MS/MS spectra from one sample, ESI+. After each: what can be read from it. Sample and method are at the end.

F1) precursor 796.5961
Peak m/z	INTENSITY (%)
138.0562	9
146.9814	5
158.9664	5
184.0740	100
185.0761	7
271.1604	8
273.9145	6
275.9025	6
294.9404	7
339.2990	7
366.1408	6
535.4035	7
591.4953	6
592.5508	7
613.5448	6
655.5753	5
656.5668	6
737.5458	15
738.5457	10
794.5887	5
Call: Ion formula C45H83NO8P+; adduct and structure open. A better scan would help confirm this. (p = 0.95). Retention time: 35.2 min.
Peak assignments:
  738.5457 C42H77NO7P+ loss of C3H6O
  737.5458 C43H78O7P+ loss of C2H5NO
  592.5508 C41H70NO+
  138.0562 C7H8NO2+

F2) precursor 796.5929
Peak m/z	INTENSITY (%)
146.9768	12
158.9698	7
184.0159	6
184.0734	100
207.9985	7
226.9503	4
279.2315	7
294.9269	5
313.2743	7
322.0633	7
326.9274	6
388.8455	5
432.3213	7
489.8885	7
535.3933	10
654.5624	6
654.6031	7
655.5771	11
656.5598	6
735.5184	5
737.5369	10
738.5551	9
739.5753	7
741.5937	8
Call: Best ion formula, uncertain: C45H83NO8P+. (p = 0.75). Retention time: 35.0 min.
Peak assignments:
  655.5771 C40H80O4P+ loss of C5H3NO4
  654.6031 C40H80NO5+ loss of C5H3O3P
  535.3933 C32H56O4P+
  432.3213 C23H47NO4P+
  313.2743 C19H37O3+
  279.2315 C18H31O2+
  184.0734 C5H15NO4P+
  184.0159 C7H7NO3P+
  158.9698 CH4O7P+

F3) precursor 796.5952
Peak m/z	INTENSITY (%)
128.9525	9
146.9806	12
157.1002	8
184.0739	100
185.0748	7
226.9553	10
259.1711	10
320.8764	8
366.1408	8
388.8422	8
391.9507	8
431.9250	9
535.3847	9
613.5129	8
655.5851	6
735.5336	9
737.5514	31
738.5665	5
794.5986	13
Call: Likely formula C45H82NO8P ([M+H]+, ion C45H83NO8P+). Class: Glycerophospholipids. (p = 0.79). Retention time: 35.1 min.
Peak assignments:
  737.5514 C43H78O7P+ loss of C2H5NO
  735.5336 C43H76O7P+ loss of C2H7NO
  259.1711 C17H23O2+
  184.0739 C5H15NO4P+
  157.1002 C12H13+

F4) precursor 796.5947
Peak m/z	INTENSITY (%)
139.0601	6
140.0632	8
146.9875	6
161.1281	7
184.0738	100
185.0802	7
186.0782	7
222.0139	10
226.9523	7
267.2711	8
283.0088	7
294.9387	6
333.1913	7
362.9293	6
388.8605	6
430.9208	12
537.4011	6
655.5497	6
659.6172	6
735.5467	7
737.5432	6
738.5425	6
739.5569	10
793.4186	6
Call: Best ion formula, uncertain: C45H83NO8P+. Retention time: 35.3 min.
Peak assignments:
  739.5569 C43H80O7P+ loss of C2H3NO
  738.5425 C42H77NO7P+ loss of C3H6O
  737.5432 C43H78O7P+ loss of C2H5NO
  267.2711 C18H35O+
  185.0802 C9H13O4+
  184.0738 C5H15NO4P+
  139.0601 C4H11O5+

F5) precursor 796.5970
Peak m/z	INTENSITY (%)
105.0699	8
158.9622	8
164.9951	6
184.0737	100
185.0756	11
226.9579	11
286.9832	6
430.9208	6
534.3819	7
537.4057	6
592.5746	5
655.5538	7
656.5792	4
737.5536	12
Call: Likely formula C45H82NO8P ([M+H]+, ion C45H83NO8P+). A better scan would help confirm this. (p = 0.82). Retention time: 35.2 min.
Peak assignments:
  737.5536 C43H78O7P+ loss of C2H5NO
  537.4057 C32H58O4P+
  184.0737 C5H15NO4P+
  164.9951 C4H6O5P+
  105.0699 C8H9+

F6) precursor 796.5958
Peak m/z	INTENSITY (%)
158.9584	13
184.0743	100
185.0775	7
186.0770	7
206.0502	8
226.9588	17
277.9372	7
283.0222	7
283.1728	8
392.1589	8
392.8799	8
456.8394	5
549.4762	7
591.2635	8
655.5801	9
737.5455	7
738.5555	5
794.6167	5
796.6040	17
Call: Ion formula C45H83NO8P+; adduct and structure open. A better scan would help confirm this. (p = 0.90). Retention time: 35.3 min.
Peak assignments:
  737.5455 C43H78O7P+ loss of C2H5NO
  655.5801 C40H80O4P+ loss of C5H3NO4

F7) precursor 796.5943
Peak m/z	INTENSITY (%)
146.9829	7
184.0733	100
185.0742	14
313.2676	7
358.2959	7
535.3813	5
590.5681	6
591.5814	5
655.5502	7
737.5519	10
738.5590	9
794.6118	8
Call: Likely formula C45H82NO8P ([M+H]+, ion C45H83NO8P+). (p = 0.82). Retention time: 34.9 min.
Peak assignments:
  737.5519 C43H78O7P+ loss of C2H5NO
  591.5814 C43H75+
  535.3813 C28H56O7P+
  358.2959 C20H40NO4+
  184.0733 C5H15NO4P+
  146.9829 C4H4O4P+

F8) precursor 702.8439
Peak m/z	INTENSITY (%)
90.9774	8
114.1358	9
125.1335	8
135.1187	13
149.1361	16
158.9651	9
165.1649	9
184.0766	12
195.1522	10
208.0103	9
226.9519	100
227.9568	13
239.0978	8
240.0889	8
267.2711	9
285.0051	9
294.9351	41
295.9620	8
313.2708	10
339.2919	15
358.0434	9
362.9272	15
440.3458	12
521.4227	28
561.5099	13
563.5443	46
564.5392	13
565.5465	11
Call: Low-mass fragments fit 165.1649 C12H21+, 125.1335 C9H17+. Formula: undetermined. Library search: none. Retention time: 35.4 min.

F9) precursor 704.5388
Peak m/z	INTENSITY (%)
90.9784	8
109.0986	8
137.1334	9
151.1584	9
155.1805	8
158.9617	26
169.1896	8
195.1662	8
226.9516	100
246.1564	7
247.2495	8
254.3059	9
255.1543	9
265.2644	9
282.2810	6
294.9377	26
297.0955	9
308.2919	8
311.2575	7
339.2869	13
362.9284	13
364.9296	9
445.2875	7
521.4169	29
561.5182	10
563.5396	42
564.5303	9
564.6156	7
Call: Low-mass fragments fit 155.1805 C11H23+, 137.1334 C10H17+. Formula: undetermined. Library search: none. Retention time: 35.0 min.

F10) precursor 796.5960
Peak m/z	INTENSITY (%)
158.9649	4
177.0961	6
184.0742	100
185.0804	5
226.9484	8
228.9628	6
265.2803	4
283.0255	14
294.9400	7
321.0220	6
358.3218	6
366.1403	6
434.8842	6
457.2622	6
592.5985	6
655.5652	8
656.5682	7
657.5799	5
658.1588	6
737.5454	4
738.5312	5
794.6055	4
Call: Best ion formula, uncertain: C45H83NO8P+. Retention time: 35.2 min.
Peak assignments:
  737.5454 C43H78O7P+ loss of C2H5NO
  655.5652 C43H75O4+ loss of C2H8NO4P

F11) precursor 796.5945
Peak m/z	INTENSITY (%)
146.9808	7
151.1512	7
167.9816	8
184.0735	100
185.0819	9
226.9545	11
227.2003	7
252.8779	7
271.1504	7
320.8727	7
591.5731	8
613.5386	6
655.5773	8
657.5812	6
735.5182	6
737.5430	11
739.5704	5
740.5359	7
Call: Best ion formula, uncertain: C45H83NO8P+. Class: Glycerophospholipids. (p = 0.85). Retention time: 34.9 min.
Peak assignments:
  739.5704 C43H80O7P+ loss of C2H3NO
  737.5430 C43H78O7P+ loss of C2H5NO
  657.5812 C43H77O4+ loss of C2H6NO4P
  655.5773 C40H80O4P+ loss of C5H3NO4
  591.5731 C39H75O3+
  271.1504 C21H19+
  227.2003 C14H27O2+
  185.0819 C9H13O4+
  184.0735 C5H15NO4P+

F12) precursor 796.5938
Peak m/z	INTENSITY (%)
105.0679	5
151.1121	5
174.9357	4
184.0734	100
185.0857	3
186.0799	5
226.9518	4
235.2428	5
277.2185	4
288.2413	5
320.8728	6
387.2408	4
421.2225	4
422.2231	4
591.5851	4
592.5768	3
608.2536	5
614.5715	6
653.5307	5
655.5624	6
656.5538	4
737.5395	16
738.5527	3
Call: Best ion formula, uncertain: C45H83NO8P+. Class: Glycerophospholipids. (p = 0.88). Retention time: 35.5 min.
Peak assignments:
  655.5624 C43H75O4+ loss of C2H8NO4P
  277.2185 C18H29O2+
  235.2428 C17H31+
  184.0734 C5H15NO4P+
  151.1121 C10H15O+

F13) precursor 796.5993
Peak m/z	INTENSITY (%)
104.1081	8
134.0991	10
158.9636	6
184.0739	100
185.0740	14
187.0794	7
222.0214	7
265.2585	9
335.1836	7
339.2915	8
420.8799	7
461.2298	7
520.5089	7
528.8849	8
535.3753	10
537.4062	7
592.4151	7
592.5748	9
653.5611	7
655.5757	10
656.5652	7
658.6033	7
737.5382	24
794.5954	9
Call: Precursor loses C2H8NO4P to 655.5757. Low-mass fragments fit 104.1081 C5H14NO+. Formula: undetermined. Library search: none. Retention time: 34.8 min.

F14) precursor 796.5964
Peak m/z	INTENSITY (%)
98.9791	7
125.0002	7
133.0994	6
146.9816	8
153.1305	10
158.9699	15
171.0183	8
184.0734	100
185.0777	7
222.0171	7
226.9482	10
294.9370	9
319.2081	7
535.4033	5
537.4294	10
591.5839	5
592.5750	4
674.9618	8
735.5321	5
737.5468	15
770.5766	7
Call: Likely formula C45H82NO8P ([M+H]+, ion C45H83NO8P+). Class: Glycerophospholipids. A better scan would help confirm this. (p = 0.91). Retention time: 35.1 min.
Peak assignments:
  770.5766 C43H81NO8P+ loss of C2H2
  737.5468 C43H78O7P+ loss of C2H5NO
  735.5321 C43H76O7P+ loss of C2H7NO
  591.5839 C43H75+
  537.4294 C29H62O6P+
  319.2081 C23H27O+
  184.0734 C5H15NO4P+
  158.9699 CH4O7P+
  125.0002 C2H6O4P+

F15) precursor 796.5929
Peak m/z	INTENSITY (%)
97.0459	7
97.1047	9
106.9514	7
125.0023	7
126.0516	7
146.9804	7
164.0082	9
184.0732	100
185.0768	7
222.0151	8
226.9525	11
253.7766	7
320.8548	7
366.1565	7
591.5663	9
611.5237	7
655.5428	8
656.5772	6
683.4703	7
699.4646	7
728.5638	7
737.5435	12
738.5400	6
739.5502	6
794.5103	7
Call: Best ion formula, uncertain: C45H83NO8P+. Retention time: 35.0 min.
Peak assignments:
  738.5400 C42H77NO7P+ loss of C3H6O
  737.5435 C43H78O7P+ loss of C2H5NO
  728.5638 C41H79NO7P+ loss of C4H4O
  683.4703 C38H68O8P+ loss of C7H15N
  655.5428 C39H76O5P+ loss of C6H7NO3
  222.0151 C6H9NO6P+
  184.0732 C5H15NO4P+
  106.9514 CO4P+

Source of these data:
Sample origin: Pseudomonas aeruginosa
Acquired on: maXis
Preparation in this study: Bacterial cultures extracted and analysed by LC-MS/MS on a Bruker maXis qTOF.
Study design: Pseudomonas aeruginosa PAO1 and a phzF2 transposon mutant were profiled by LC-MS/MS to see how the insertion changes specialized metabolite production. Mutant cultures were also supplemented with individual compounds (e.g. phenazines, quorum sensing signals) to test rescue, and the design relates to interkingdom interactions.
Genotype: wild type
Strain: PAO1
Data set: Paeruginosa PAO1 - PhzF2 metabolomics
Repository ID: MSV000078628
